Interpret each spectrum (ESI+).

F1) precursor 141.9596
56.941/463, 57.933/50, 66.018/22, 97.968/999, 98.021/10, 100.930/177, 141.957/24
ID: Likely inorganic or metal-containing ion. tR 54 s.

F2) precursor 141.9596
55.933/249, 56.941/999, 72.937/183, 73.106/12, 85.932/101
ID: Likely inorganic or metal-containing ion. tR 54 s.

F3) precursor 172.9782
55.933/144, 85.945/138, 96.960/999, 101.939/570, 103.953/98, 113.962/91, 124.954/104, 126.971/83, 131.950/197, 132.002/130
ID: Likely inorganic or metal-containing ion. tR 54 s.

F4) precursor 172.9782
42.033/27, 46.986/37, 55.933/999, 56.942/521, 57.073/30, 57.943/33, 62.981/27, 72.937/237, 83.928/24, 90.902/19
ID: Likely inorganic or metal-containing ion. tR 55 s.

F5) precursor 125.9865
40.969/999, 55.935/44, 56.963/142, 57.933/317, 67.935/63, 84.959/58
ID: Likely inorganic or metal-containing ion. tR 55 s.

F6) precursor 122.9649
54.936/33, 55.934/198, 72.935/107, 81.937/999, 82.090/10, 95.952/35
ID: Likely inorganic or metal-containing ion. tR 56 s.

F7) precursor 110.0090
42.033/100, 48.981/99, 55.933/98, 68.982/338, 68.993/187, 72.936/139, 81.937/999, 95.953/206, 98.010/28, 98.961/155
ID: Likely inorganic or metal-containing ion. tR 56 s.

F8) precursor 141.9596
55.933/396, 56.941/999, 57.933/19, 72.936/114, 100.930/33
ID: Likely inorganic or metal-containing ion. tR 57 s.

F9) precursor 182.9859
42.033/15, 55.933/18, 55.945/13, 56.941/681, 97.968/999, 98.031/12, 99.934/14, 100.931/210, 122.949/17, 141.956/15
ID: Reads as iron adduct ion (FeC5H7N2O2+). tR 57 s.

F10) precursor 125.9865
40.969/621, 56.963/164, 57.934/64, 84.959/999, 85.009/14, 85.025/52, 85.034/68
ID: Likely inorganic or metal-containing ion. tR 57 s.

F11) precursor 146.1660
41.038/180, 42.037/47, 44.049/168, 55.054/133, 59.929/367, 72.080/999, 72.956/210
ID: [M+H]+ of C7H19N3; best candidate, uncertain: spermidine, NCCCCNCCCN. Class: Organonitrogen compounds. tR 58 s.
Ranked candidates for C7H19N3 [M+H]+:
- 0.61 spermidine, NCCCCNCCCN
- 0.03 N'-[2-(methylamino)ethyl]butane-1,4-diamine, CNCCNCCCCN (in silico)
- 0.36 not listed
Fragment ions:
- m/z 41.038 C3H5+
- m/z 44.049 C2H6N+
- m/z 55.054 C4H7+ (loss of C3H13N3)
- m/z 72.080 C4H10N+ (loss of C3H10N2)

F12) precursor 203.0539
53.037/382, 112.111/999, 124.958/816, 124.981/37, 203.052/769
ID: Tentative composition C6H12NaO6+. A better scan would help confirm this. Some main peaks are unassigned, so the spectrum may be mixed. tR 59 s.

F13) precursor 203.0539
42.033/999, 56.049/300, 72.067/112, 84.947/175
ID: Tentative composition C6H12NaO6+. A better scan would help confirm this. Some main peaks are unassigned, so the spectrum may be mixed. tR 63 s.

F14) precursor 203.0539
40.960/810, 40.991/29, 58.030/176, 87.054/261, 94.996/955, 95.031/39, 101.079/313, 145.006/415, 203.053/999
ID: Tentative composition C6H12NaO6+. A better scan would help confirm this. Some main peaks are unassigned, so the spectrum may be mixed. tR 65 s.

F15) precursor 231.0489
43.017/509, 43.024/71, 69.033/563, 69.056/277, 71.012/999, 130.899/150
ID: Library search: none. Candidate ion formulas, none certain: C13H11O2S+ 0.66; C7H12NaO7+ 0.20. Under C13H11O2S+: peaks explained: 71.012 C3H3O2+, 69.033 C4H5O+, 43.017 C2H3O+. tR 67 s.

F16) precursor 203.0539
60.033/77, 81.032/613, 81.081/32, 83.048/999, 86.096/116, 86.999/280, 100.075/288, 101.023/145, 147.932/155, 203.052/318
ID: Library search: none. No confident formula. Low-mass fragments fit 101.023 C4H5O3+. tR 68 s.

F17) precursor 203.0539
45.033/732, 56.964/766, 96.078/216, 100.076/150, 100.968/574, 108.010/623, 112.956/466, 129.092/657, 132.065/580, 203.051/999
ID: Tentative composition C6H12NaO6+. A better scan would help confirm this. Some main peaks are unassigned, so the spectrum may be mixed. tR 70 s.

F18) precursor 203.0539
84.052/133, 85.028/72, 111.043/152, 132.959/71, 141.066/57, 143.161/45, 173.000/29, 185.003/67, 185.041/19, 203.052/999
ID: Tentative composition C6H12NaO6+. tR 71 s.

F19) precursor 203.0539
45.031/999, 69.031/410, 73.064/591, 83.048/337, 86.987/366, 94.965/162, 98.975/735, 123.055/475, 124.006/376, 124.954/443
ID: Tentative composition C6H12NaO6+. A better scan would help confirm this. Some main peaks are unassigned, so the spectrum may be mixed. tR 71 s.

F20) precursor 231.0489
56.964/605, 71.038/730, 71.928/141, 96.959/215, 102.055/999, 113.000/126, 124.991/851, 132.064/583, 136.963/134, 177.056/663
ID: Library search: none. No confident formula. tR 71 s.

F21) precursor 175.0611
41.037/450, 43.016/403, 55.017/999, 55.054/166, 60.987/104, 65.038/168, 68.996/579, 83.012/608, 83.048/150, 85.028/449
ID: [M+H]+ of C7H10O5; a weak lead is shikimic acid, O=C(O)C1=CC(O)C(O)C(O)C1 or something close to it. tR 72 s.
Ranked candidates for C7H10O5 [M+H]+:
- 0.45 shikimic acid, O=C(O)C1=CC(O)C(O)C(O)C1
- 0.04 3,4-dihydroxy-2-(1-hydroxypropan-2-yl)-2H-furan-5-one, CC(CO)C1OC(=O)C(O)=C1O
- 0.51 not listed
Fragment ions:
- m/z 55.017 C3H3O+
- m/z 55.054 C4H7+
- m/z 65.038 C5H5+
- m/z 68.996 C3HO2+
- m/z 83.012 C4H3O2+ (loss of C3H8O3)
- m/z 83.048 C5H7O+ (loss of C2H4O4)
- m/z 85.028 C4H5O2+ (loss of C3H6O3)

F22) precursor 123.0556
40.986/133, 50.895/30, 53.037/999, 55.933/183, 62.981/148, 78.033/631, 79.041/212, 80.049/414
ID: [M+H]+ of C6H6N2O, probably Nicotinamide, NC(=O)c1cccnc1. Class: Pyridines and derivatives. tR 73 s.
Ranked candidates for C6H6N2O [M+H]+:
- 0.88 Nicotinamide, NC(=O)c1cccnc1
- 0.12 not listed
Fragment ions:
- m/z 53.037 C4H5+ (loss of C2H2N2O)
- m/z 78.033 C5H4N+ (loss of CH3NO)
- m/z 79.041 C5H5N+•
- m/z 80.049 C5H6N+ (loss of HNCO)

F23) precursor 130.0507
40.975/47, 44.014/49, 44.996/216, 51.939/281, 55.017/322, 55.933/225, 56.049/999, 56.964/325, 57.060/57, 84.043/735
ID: [M+H]+ of C5H7NO3; best candidate, uncertain: Pyroglutamic acid, O=C1CCC(C(=O)O)N1. tR 73 s.
Ranked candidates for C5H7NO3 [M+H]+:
- 0.52 Pyroglutamic acid, O=C1CCC(C(=O)O)N1
- 0.05 4-Oxoproline, O=C1CNC(C(=O)O)C1
- 0.43 not listed
Fragment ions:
- m/z 55.017 C3H3O+ (loss of C2H5NO2)
- m/z 56.049 C3H6N+ (loss of C2H2O3)
- m/z 84.043 C4H6NO+ (loss of CH2O2)

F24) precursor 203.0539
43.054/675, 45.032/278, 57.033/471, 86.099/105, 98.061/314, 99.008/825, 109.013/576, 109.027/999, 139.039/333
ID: Tentative composition C6H12NaO6+. A better scan would help confirm this. tR 73 s.
Fragment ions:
- m/z 43.054 C3H7+
- m/z 57.033 C3H5O+
- m/z 99.008 C4H3O3+
- m/z 109.013 C2H5O5+ (loss of C4H7NaO)
- m/z 109.027 C6H5O2+ (loss of H7NaO4)

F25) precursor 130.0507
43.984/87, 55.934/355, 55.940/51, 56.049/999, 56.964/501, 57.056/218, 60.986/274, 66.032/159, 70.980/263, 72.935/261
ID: The ion is C5H8NO3+. Some main peaks are unassigned, so the spectrum may be mixed. tR 74 s.

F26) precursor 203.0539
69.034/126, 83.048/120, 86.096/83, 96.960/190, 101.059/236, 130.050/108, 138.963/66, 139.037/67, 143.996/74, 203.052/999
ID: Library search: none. No confident formula. Low-mass fragments fit 69.034 C4H5O+. tR 74 s.

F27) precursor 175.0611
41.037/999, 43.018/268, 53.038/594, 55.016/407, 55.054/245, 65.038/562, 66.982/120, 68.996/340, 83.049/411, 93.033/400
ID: [M+H]+ of C7H10O5; a weak lead is shikimic acid, O=C(O)C1=CC(O)C(O)C(O)C1 or something close to it. tR 75 s.
Ranked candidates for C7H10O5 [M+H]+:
- 0.46 shikimic acid, O=C(O)C1=CC(O)C(O)C(O)C1
- 0.04 3,4-dihydroxy-2-(1-hydroxypropan-2-yl)-2H-furan-5-one, CC(CO)C1OC(=O)C(O)=C1O
- 0.50 not listed
Fragment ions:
- m/z 41.037 C3H5+
- m/z 43.018 C2H3O+
- m/z 53.038 C4H5+
- m/z 55.054 C4H7+
- m/z 65.038 C5H5+
- m/z 68.996 C3HO2+
- m/z 83.049 C5H7O+ (loss of C2H4O4)
- m/z 93.033 C6H5O+ (loss of CH6O4)

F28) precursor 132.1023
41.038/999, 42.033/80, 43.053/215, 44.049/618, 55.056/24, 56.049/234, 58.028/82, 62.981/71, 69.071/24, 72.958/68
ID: [M+H]+ of C6H13NO2; a weak lead is Leucine, CC(C)CC(N)C(=O)O or something close to it. Class: Carboxylic acids and derivatives. tR 76 s.
Ranked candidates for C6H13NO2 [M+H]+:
- 0.62 Leucine, CC(C)CC(N)C(=O)O
- 0.05 Isoleucine, CCC(C)C(N)C(=O)O
- 0.33 not listed
Fragment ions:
- m/z 41.038 C3H5+ (loss of C3H9NO2)
- m/z 42.033 C2H4N+ (loss of C4H10O2)
- m/z 44.049 C2H6N+ (loss of C4H8O2)
- m/z 56.049 C3H6N+ (loss of C3H8O2)
- m/z 58.028 C2H4NO+ (loss of C4H10O)

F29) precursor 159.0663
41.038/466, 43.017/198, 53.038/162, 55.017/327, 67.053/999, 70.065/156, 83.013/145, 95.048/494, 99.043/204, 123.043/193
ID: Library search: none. No confident formula. Precursor loses 2 H2O to 123.043, C2H4O2 to 99.043, CH2O2 + H2O to 95.048. Low-mass fragments fit 83.013 C4H3O2+, 67.053 C5H7+, 53.038 C4H5+, 43.017 C2H3O+, 41.038 C3H5+. tR 76 s.

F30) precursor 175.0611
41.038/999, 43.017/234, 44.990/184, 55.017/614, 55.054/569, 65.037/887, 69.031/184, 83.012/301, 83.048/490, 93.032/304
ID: [M+H]+ of C7H10O5; a weak lead is shikimic acid, O=C(O)C1=CC(O)C(O)C(O)C1 or something close to it. tR 77 s.
Ranked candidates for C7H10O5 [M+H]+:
- 0.46 shikimic acid, O=C(O)C1=CC(O)C(O)C(O)C1
- 0.04 3,4-dihydroxy-2-(1-hydroxypropan-2-yl)-2H-furan-5-one, CC(CO)C1OC(=O)C(O)=C1O
- 0.50 not listed
Fragment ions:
- m/z 41.038 C3H5+
- m/z 43.017 C2H3O+
- m/z 55.017 C3H3O+
- m/z 55.054 C4H7+
- m/z 65.037 C5H5+
- m/z 83.012 C4H3O2+ (loss of C3H8O3)
- m/z 83.048 C5H7O+ (loss of C2H4O4)
- m/z 93.032 C6H5O+ (loss of CH6O4)

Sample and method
Organism or sample type: Aspergillus parvulus
MS platform: 6545 Q-TOF LC/MS
Sample: strain: IBT 22039; medium: malt extract autolysate agar; setting: agar plate screening
Project: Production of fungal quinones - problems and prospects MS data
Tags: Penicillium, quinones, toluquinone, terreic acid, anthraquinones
